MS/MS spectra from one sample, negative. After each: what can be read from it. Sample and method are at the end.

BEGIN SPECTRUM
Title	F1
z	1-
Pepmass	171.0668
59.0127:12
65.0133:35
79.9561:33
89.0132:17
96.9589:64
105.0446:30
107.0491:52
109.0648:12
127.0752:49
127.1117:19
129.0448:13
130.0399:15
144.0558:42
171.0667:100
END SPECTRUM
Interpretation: Composition C9H7N4-; not identified further. Possibly formed in the source. The spectrum may be mixed. It comes off at 2.6 min. Collision energy 35.

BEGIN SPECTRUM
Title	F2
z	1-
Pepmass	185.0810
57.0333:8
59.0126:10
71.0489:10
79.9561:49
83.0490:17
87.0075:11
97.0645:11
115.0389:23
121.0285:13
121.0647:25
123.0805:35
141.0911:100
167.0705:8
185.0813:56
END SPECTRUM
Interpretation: Ion formula probably C9H13O4-. The call may need more than this one scan. The spectrum may be mixed. It comes off at 2.4 min. Collision energy 35.

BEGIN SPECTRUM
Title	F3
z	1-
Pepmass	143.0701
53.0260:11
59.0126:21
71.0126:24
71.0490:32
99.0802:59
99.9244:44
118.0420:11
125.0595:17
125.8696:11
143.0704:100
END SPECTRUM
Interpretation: Mass differences fit CO2 to 99.0802. The spectrum may be mixed. It comes off at 2.4 min. Collision energy 35.

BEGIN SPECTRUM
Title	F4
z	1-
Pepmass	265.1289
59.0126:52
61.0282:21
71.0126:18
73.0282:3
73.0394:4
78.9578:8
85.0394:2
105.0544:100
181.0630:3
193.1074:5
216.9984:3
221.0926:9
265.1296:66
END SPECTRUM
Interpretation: Likely formula C11H22O7 ([M-H]-, ion C11H21O7-). It comes off at 2.4 min. Collision energy 35.

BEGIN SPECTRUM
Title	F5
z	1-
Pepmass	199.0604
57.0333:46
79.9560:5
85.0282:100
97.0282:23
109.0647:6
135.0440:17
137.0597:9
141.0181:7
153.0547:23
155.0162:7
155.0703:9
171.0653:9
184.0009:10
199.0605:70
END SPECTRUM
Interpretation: Mass differences fit CH2O2 to 153.0547, CH2O2 + H2O to 135.0440. It comes off at 2.4 min. Collision energy 35.

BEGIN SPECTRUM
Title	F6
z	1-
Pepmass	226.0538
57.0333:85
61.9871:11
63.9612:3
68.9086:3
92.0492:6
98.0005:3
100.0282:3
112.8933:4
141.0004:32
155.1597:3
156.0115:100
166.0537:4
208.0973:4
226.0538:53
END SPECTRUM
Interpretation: Composition C10H12NO3S-; not identified further. It comes off at 2.7 min. Collision energy 35.

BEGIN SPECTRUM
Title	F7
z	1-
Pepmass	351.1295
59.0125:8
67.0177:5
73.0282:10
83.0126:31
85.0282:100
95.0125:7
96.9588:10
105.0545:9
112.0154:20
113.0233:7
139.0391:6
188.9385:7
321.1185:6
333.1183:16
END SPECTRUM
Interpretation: Ion formula probably C14H23O10-. It comes off at 2.4 min. Collision energy 35.

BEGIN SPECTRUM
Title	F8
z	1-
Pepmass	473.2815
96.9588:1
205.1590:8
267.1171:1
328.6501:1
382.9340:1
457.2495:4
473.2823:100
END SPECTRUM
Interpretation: Ion formula probably C28H42O4P-. A better scan would help confirm this. It comes off at 2.4 min. Collision energy 35.

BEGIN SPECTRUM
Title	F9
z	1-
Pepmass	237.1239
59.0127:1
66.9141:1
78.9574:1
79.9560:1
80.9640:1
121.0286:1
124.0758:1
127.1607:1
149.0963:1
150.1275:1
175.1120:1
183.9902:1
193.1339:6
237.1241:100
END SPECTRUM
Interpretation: Composition C12H17N2O3-; not identified further. A better scan would help confirm this. It comes off at 2.3 min. Collision energy 35.

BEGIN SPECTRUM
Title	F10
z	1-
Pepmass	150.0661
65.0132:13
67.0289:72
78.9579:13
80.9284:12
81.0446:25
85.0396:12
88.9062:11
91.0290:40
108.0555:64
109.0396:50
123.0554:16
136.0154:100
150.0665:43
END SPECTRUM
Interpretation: Mass differences fit HCN to 123.0554, C2H2O to 108.0555. It comes off at 2.5 min. Collision energy 35.

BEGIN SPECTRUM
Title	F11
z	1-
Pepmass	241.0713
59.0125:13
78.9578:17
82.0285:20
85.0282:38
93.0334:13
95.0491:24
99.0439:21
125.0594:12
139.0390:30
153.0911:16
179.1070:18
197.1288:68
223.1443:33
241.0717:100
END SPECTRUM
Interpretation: Ion formula probably C11H13O6-. It comes off at 2.4 min. Collision energy 35.

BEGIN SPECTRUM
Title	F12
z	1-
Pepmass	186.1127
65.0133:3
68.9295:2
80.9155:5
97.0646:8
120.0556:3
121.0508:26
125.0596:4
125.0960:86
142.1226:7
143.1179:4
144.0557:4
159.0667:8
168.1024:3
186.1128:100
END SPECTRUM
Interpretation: Likely formula C9H17NO3 ([M-H]-, ion C9H16NO3-). It comes off at 2.5 min. Collision energy 35.

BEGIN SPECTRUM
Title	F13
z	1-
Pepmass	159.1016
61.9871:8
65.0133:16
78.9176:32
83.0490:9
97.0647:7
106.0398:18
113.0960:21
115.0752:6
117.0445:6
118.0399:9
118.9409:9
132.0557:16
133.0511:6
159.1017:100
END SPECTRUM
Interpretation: Mass differences fit CH2O2 to 113.0960. It comes off at 2.4 min. Collision energy 35.

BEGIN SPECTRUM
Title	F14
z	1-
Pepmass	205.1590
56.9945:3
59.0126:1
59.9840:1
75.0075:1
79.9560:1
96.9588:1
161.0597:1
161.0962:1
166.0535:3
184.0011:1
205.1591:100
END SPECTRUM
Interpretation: Ion formula probably C14H21O-. Possibly formed in the source. It comes off at 2.4 min. Collision energy 35.

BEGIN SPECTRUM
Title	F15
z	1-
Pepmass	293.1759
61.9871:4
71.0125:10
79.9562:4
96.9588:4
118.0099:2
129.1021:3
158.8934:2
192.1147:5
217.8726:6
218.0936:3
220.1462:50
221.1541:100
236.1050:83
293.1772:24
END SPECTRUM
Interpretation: Composition C17H25O4-; not identified further. A better scan would help confirm this. It comes off at 2.7 min. Collision energy 35.

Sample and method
Mass spectrometer: Q Exactive
This injection: method: HILIC negative mode DDA; run type: pooled QC; material: Marine particulate matter; chromatography: HILIC; SeQuant ZIC- pHILIC (150 x 2.1mm,5um)
Study: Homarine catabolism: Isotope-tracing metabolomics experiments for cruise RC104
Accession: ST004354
